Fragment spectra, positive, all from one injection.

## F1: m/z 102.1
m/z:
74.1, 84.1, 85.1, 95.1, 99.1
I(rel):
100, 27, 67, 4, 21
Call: The ion is C5H12NO+. A better scan would help confirm this. Retention time: 26.3 min. Energy setting: 35.

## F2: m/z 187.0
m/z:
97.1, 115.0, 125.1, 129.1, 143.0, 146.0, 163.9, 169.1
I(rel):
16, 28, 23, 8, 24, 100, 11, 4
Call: Likely inorganic or metal-containing ion. A better scan would help confirm this. Confidence 0.78. Retention time: 26.4 min. Energy setting: 35.

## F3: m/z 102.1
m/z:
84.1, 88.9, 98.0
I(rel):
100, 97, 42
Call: Best ion formula, uncertain: C5H12NO+. A better scan would help confirm this. Retention time: 26.4 min. Energy setting: 35.

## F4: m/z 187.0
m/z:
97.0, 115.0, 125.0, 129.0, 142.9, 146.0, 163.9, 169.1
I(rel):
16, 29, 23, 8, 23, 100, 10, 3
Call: Likely inorganic or metal-containing ion. Confidence 0.65. Retention time: 26.4 min. Energy setting: 35.

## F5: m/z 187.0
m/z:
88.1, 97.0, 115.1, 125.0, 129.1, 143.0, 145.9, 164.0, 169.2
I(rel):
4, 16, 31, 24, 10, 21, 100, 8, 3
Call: Likely inorganic or metal-containing ion. A better scan would help confirm this. Confidence 0.78. Retention time: 26.4 min. Energy setting: 35.

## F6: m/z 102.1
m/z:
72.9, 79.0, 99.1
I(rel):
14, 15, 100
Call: Best ion formula, uncertain: C5H12NO+. A better scan would help confirm this. Retention time: 26.5 min. Energy setting: 35.

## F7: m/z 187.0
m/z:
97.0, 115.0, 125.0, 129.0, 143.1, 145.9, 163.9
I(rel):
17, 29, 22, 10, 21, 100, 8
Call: Likely inorganic or metal-containing ion. A better scan would help confirm this. Confidence 0.78. Retention time: 26.5 min. Energy setting: 35.

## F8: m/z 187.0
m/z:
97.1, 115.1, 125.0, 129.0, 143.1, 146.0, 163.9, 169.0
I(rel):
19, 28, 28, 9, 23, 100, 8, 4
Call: Likely inorganic or metal-containing ion. A better scan would help confirm this. Confidence 0.78. Retention time: 26.5 min. Energy setting: 35.

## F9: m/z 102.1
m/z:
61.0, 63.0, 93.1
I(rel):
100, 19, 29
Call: Best ion formula, uncertain: C5H12NO+. A better scan would help confirm this. Retention time: 26.6 min. Energy setting: 35.

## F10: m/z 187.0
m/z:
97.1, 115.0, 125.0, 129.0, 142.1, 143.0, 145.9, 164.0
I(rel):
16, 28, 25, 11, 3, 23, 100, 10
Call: Likely inorganic or metal-containing ion. Confidence 0.65. Retention time: 26.6 min. Energy setting: 35.

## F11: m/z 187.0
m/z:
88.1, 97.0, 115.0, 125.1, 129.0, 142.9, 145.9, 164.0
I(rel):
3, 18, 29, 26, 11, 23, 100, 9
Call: Likely inorganic or metal-containing ion. A better scan would help confirm this. Confidence 0.78. Retention time: 26.6 min. Energy setting: 35.

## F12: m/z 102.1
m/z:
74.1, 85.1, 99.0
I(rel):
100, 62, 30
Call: Best ion formula, uncertain: C5H12NO+. A better scan would help confirm this. Retention time: 26.6 min. Energy setting: 35.

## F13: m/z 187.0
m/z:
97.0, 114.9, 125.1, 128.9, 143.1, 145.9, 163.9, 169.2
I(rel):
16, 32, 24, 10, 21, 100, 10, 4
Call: Likely inorganic or metal-containing ion. A better scan would help confirm this. Confidence 0.78. Retention time: 26.7 min. Energy setting: 35.

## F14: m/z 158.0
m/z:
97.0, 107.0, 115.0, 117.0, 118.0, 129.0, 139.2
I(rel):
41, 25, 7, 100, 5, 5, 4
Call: Likely inorganic or metal-containing ion. A better scan would help confirm this. Confidence 0.76. Retention time: 26.7 min. Energy setting: 35.

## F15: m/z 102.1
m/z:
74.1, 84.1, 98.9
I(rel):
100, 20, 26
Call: Best ion formula, uncertain: C5H12NO+. Confidence 0.68. Retention time: 26.7 min. Energy setting: 35.

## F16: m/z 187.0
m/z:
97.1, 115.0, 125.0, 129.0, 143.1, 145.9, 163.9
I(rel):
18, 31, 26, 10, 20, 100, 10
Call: Likely inorganic or metal-containing ion. Confidence 0.65. Retention time: 26.7 min. Energy setting: 35.

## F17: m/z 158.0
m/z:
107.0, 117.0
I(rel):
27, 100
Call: Likely inorganic or metal-containing ion. A better scan would help confirm this. Confidence 0.78. Retention time: 26.8 min. Energy setting: 35.

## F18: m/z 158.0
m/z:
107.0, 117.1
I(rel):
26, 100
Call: Likely inorganic or metal-containing ion. A better scan would help confirm this. Confidence 0.78. Retention time: 26.8 min. Energy setting: 35.

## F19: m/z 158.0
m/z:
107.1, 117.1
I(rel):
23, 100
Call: Likely inorganic or metal-containing ion. A better scan would help confirm this. Confidence 0.78. Retention time: 26.9 min. Energy setting: 35.

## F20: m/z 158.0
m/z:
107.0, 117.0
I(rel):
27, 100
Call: Likely inorganic or metal-containing ion. A better scan would help confirm this. Confidence 0.77. Retention time: 26.9 min. Energy setting: 35.

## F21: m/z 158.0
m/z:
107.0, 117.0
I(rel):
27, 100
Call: Likely inorganic or metal-containing ion. A better scan would help confirm this. Confidence 0.78. Retention time: 27.0 min. Energy setting: 35.

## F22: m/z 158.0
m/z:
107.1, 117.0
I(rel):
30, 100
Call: Likely inorganic or metal-containing ion. A better scan would help confirm this. Confidence 0.78. Retention time: 27.0 min. Energy setting: 35.

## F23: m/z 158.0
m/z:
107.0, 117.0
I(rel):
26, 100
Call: Likely inorganic or metal-containing ion. A better scan would help confirm this. Confidence 0.78. Retention time: 27.0 min. Energy setting: 35.

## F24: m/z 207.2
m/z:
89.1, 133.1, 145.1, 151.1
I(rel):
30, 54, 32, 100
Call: Best ion formula, uncertain: C10H23O4+. A better scan would help confirm this. Retention time: 27.1 min. Energy setting: 35.

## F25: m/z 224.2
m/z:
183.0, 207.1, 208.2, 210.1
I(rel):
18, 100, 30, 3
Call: Best ion formula, uncertain: C10H26NO4+. This ion alone may not settle the call. Retention time: 27.1 min. Energy setting: 35.

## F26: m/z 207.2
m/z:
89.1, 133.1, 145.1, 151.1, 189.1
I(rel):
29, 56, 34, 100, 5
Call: Best ion formula, uncertain: C10H23O4+. A better scan would help confirm this. Retention time: 27.1 min. Energy setting: 35.

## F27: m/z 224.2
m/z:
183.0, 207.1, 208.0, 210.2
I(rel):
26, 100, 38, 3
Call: Best ion formula, uncertain: C10H26NO4+. This ion alone may not settle the call. Retention time: 27.1 min. Energy setting: 35.

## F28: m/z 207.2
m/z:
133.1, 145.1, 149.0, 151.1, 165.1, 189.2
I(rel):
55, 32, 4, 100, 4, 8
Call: Best ion formula, uncertain: C10H23O4+. A better scan would help confirm this. Retention time: 27.2 min. Energy setting: 35.

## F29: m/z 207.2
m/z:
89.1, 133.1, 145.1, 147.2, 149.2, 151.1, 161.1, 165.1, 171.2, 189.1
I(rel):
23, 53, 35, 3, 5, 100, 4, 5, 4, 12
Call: Best ion formula, uncertain: C10H23O4+. A better scan would help confirm this. Retention time: 27.2 min. Energy setting: 35.

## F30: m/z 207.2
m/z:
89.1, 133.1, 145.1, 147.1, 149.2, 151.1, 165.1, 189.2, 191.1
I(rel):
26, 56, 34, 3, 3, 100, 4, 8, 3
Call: Best ion formula, uncertain: C10H23O4+. A better scan would help confirm this. Retention time: 27.2 min. Energy setting: 35.

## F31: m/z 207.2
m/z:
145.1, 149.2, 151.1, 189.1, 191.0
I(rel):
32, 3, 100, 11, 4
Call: Best ion formula, uncertain: C10H23O4+. A better scan would help confirm this. Retention time: 27.3 min. Energy setting: 35.

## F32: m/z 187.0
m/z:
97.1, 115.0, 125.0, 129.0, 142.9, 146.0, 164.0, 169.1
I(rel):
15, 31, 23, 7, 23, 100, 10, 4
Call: Likely inorganic or metal-containing ion. Confidence 0.65. Retention time: 27.3 min. Energy setting: 35.

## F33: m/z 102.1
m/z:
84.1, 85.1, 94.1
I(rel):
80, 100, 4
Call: The ion is C5H12NO+. A better scan would help confirm this. Retention time: 27.3 min. Energy setting: 35.

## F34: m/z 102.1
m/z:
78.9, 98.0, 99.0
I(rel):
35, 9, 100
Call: The ion is C5H12NO+. A better scan would help confirm this. Retention time: 27.3 min. Energy setting: 35.

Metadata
Listed for the study as a whole: Physcomitrium patens, blank sample
MS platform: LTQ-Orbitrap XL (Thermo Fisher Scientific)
This injection: organism: Physcomitrium patens; strain: Gransden; tissue: gametophore; treatment: control
Data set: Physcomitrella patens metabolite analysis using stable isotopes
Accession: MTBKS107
